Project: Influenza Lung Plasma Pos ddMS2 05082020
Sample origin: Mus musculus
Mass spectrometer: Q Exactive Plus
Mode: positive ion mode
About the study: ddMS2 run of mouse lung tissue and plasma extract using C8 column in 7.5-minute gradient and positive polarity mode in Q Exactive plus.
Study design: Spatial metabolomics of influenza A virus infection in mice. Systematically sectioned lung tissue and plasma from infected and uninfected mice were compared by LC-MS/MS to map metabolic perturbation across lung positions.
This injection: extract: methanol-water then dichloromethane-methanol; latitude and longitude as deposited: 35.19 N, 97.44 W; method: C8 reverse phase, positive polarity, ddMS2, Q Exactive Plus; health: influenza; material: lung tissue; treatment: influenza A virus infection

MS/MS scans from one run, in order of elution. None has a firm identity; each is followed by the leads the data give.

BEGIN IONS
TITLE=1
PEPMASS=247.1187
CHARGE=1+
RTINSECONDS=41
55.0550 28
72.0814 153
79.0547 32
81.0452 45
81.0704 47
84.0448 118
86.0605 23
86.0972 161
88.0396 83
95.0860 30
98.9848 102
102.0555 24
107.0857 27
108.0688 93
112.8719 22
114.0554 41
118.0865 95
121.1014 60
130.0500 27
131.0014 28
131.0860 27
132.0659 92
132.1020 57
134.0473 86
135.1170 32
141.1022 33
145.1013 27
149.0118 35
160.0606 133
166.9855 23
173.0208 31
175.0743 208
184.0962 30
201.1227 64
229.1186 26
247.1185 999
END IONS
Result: Fragments with one fitting formula: 145.1013 C11H13+, 118.0865 C5H12NO2+, 114.0554 C5H8NO2+, 107.0857 C8H11+, 102.0555 C4H8NO2+, 95.0860 C7H11+, 88.0396 C3H6NO2+, 86.0972 C5H12N+, 86.0605 C4H8NO+, 84.0448 C4H6NO+, 81.0704 C6H9+, 81.0452 C4H5N2+, 79.0547 C6H7+, 72.0814 C4H10N+, 55.0550 C4H7+. Commonly read as 86.0972 (leucine or isoleucine immonium), 84.0448 (glutamate or glutamine fragment), though other structures fit. Tentative formulas, best first: C12H15N4O2+ (70% of fragment height). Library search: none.

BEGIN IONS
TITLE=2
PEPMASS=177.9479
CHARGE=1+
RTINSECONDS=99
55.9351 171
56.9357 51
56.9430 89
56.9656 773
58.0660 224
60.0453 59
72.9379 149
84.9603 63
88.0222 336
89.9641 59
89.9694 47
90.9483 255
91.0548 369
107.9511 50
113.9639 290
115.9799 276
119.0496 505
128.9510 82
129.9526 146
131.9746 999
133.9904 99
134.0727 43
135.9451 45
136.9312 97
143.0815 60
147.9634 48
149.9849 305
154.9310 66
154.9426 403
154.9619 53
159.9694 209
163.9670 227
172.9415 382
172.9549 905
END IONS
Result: Formula: undetermined. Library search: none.

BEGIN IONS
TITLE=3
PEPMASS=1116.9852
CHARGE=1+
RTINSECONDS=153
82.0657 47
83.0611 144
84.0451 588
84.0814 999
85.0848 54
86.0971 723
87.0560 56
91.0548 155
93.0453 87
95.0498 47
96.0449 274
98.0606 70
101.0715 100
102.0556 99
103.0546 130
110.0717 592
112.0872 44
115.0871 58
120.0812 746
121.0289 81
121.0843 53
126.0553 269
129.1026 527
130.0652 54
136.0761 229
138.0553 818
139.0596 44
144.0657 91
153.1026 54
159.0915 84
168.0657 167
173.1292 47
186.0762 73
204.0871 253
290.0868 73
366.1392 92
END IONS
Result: Fragments with one fitting formula: 144.0657 C6H10NO3+, 136.0761 C8H10NO+, 130.0652 C9H8N+, 129.1026 C6H13N2O+, 126.0553 C6H8NO2+, 120.0812 C8H10N+, 115.0871 C5H11N2O+, 110.0717 C5H8N3+, 103.0546 C8H7+, 102.0556 C4H8NO2+, 101.0715 C4H9N2O+, 98.0606 C5H8NO+, 96.0449 C5H6NO+, 93.0453 C5H5N2+, 91.0548 C7H7+, 87.0560 C3H7N2O+, 86.0971 C5H12N+, 84.0814 C5H10N+, 84.0451 C4H6NO+, 83.0611 C4H7N2+. Commonly read as 136.0761 (tyrosine immonium), 120.0812 (phenylalanine immonium), 110.0717 (histidine immonium), though other structures fit. Formula: undetermined. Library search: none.

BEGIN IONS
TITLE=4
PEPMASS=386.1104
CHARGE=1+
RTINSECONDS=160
55.0550 37
57.0343 39
57.0707 53 C4H9+
60.0816 100
67.0550 47 C5H7+
69.0708 32
79.0550 24
81.0706 72 C6H9+
83.0861 32
85.0290 999 C4H5O2+
91.0549 21
93.0705 33
95.0861 84 C7H11+
105.0705 59 C8H9+
107.0859 22
109.1015 50
119.0857 36
121.1012 23
144.1024 27
145.0499 35
161.1328 27
229.1087 197
230.1155 44
231.1243 48
326.1960 79
386.1125 500 C20H17N3NaO4+ (precursor)
END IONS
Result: Ion formula probably C20H17N3NaO4+. Another ion of the same compound would help confirm this.

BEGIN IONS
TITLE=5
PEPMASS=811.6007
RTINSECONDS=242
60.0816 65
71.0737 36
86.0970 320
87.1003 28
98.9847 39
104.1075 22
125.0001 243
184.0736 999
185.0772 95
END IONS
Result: Probably PC 38:4, C46H84NO8P, as [M+H]+. The selected precursor is its M+1 isotope peak.

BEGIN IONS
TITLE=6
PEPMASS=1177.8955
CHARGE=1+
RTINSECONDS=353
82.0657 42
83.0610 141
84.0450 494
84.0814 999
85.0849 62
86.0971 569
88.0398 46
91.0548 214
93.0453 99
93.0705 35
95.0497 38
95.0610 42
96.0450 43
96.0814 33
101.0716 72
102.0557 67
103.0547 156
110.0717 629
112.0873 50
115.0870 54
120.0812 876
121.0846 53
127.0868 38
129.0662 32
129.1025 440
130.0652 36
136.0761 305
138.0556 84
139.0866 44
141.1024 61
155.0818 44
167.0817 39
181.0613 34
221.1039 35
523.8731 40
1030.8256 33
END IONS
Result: Fragments with one fitting formula: 138.0556 C7H8NO2+, 136.0761 C8H10NO+, 120.0812 C8H10N+, 115.0870 C5H11N2O+, 112.0873 C5H10N3+, 110.0717 C5H8N3+, 103.0547 C8H7+, 102.0557 C4H8NO2+, 101.0716 C4H9N2O+, 93.0453 C5H5N2+, 91.0548 C7H7+, 86.0971 C5H12N+, 84.0814 C5H10N+, 84.0450 C4H6NO+, 83.0610 C4H7N2+. Commonly read as 136.0761 (tyrosine immonium), 120.0812 (phenylalanine immonium), 110.0717 (histidine immonium), though other structures fit. Formula: undetermined. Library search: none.

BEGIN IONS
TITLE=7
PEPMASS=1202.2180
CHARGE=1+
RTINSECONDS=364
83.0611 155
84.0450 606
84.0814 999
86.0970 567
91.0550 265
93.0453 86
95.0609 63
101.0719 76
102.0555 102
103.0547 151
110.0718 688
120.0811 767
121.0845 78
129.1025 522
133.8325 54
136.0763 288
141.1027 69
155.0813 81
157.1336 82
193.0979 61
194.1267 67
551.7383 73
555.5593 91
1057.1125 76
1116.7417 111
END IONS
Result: Fragments with one fitting formula: 141.1027 C7H13N2O+, 136.0763 C8H10NO+, 120.0811 C8H10N+, 110.0718 C5H8N3+, 103.0547 C8H7+, 102.0555 C4H8NO2+, 101.0719 C4H9N2O+, 95.0609 C5H7N2+, 93.0453 C5H5N2+, 91.0550 C7H7+, 86.0970 C5H12N+, 84.0814 C5H10N+, 84.0450 C4H6NO+, 83.0611 C4H7N2+. Commonly read as 136.0763 (tyrosine immonium), 120.0811 (phenylalanine immonium), 110.0718 (histidine immonium), though other structures fit. Formula: undetermined. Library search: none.

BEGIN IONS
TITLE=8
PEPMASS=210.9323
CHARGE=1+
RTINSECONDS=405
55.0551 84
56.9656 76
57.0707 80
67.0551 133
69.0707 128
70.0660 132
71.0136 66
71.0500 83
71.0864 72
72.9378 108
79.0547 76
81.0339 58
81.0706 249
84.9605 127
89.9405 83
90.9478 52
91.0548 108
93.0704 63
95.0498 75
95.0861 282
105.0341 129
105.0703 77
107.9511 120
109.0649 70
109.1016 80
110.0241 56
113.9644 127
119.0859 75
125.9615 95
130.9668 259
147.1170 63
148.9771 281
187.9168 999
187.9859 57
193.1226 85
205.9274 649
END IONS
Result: Likely iron adduct ion: FeC7H2NO2Na+.

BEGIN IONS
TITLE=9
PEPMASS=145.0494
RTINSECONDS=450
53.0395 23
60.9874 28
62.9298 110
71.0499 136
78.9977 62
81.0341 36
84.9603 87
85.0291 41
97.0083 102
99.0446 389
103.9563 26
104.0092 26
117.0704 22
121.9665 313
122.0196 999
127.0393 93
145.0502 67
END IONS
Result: The ion is C6H9O4+. Much of the strong signal is not assigned to this ion.
